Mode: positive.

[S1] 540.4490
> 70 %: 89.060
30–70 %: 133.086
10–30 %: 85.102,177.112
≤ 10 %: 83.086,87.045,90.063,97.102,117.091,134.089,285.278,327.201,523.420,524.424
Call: [M+NH4]+ of C28H58O8; a weak lead is CCCCCCCCCCCCCCOCCOCCOCCOCCOCCOCCOCCO or something close to it. Likely class: Organooxygen compounds. (p = 0.53). tR 6.0 min.
Annotated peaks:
  83.086 = C6H11+
  85.102 = C6H13+
  87.045 = C4H7O2+
  97.102 = C7H13+
  117.091 = C6H13O2+
  285.278 = C18H37O2+
  327.201 = C14H31O8+
  523.420 = C28H59O8+ loss of NH3
Ranked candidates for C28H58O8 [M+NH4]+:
  CCCCCCCCCCCCCCOCCOCCOCCOCCOCCOCCOCCO (0.53)
  other (0.47)

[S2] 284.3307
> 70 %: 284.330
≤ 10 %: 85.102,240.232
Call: Ion formula C19H42N+; adduct and structure open. Likely class: Organonitrogen compounds. This scan alone may not settle the call. (p = 0.92). tR 6.0 min.
Annotated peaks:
  85.102 = C6H13+
  284.330 = C19H42N+ precursor

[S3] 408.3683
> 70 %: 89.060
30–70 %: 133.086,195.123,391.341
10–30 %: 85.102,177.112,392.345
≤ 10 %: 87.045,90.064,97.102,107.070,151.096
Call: [M+NH4]+ of C22H46O5; a weak lead is 2-[2-[2-(2-tetradecoxyethoxy)ethoxy]ethoxy]ethanol, CCCCCCCCCCCCCCOCCOCCOCCOCCO or something close to it. Likely class: Organooxygen compounds. (p = 0.69). tR 6.0 min.
Annotated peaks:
  85.102 = C6H13+
  97.102 = C7H13+
  107.070 = C4H11O3+
  151.096 = C6H15O4+
  195.123 = C8H19O5+
  391.341 = C22H47O5+ loss of NH3
Ranked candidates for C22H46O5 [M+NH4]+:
  2-[2-[2-(2-tetradecoxyethoxy)ethoxy]ethoxy]ethanol, CCCCCCCCCCCCCCOCCOCCOCCOCCO (0.69)
  other (0.31)

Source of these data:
Source given for the study: environmental samples
MS platform: Q-Exactive
Preparation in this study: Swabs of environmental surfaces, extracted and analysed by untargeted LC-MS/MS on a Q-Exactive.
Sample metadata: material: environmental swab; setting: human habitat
Project: MS Human Habitat Group 2
Keywords: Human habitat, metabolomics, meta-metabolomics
